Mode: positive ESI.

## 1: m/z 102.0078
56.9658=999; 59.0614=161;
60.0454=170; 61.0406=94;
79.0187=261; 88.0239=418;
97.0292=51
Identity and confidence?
Small ions: 79.0187 C5H3O+. Formula: undetermined. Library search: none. Retention 8.6 min.

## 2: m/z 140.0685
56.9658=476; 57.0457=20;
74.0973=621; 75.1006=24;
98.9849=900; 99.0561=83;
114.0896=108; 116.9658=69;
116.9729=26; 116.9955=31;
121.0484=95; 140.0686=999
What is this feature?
Small ions: 99.0561 C4H7N2O+. Formula: undetermined. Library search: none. Retention 8.6 min.

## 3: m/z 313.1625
63.9296=111; 74.0136=116;
84.9604=117; 123.0429=158 [C5H8NaO2+];
138.0665=118; 181.0701=154 [C6H13O6+];
181.0829=999 [C8H14NaO3+]; 183.0636=642 [C7H12NaO4+];
192.9112=200; 195.1006=129 [C9H16NaO3+];
210.9227=174; 220.9071=119;
231.1061=120; 238.9167=252;
248.9018=509; 254.0303=129;
255.1220=171; 266.9123=200;
313.1627=666 [precursor]
Annotation?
Ion C14H26NaO6+, likely [M+Na]+ of C14H26O6; structure open. Retention 8.6 min.

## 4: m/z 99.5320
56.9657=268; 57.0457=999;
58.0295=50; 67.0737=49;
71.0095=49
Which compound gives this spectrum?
Formula: undetermined. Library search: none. Retention 8.6 min.

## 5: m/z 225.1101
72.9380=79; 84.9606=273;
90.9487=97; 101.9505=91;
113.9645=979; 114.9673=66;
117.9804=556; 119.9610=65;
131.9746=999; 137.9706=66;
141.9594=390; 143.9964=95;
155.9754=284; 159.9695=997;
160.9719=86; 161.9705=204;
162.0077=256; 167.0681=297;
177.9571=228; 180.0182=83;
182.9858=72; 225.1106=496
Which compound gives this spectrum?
Ion formula probably C10H18NaO4+. This spectrum alone may not be enough to confirm it. Much of the strong signal is not assigned to this ion. Retention 8.6 min.

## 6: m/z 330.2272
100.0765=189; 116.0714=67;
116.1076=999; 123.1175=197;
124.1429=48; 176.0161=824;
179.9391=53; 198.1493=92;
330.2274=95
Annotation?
Small ions: 123.1175 C9H15+, 116.0714 C5H10NO2+. Formula: undetermined. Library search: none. Retention 8.6 min.

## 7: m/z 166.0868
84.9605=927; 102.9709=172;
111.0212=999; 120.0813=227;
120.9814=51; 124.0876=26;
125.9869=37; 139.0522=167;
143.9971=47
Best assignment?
Ion C9H12NO2+, likely [M+H]+ of C9H11NO2; structure open. Much of the strong signal is not assigned to this ion. Retention 8.7 min.

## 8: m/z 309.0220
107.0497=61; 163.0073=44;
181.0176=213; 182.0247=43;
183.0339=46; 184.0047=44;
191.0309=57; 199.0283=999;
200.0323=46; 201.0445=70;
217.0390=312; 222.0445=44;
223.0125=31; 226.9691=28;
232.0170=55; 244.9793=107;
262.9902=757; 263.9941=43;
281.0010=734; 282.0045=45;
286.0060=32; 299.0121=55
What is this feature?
Likely calcium adduct ion: CaC11H13N2O4S+. Retention 8.7 min.

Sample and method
Source: Equus caballus
Health: equine metabolic syndrome (EMS treated group)
Material: blood plasma
Method: dd-MS2 acquisition
Study: Metabolomics Workbench ST000244 - GNPS - Metabolomic Diagnosis in Horse
Accession: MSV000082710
